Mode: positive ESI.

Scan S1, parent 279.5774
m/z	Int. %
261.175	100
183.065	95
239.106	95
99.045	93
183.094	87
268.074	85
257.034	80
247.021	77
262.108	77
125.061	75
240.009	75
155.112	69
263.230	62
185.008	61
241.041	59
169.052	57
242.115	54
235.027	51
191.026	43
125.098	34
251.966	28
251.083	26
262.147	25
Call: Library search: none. No confident formula. Retention time: 132 s.

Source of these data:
Organism or sample type: Homo sapiens
Instrument: maXis
Sample: method: reverse phase C18, positive ESI, maXis II; clinical group: deceased; material: skin swab; extract: 80% methanol; treatment: decomposition of donor body outdoors
Title: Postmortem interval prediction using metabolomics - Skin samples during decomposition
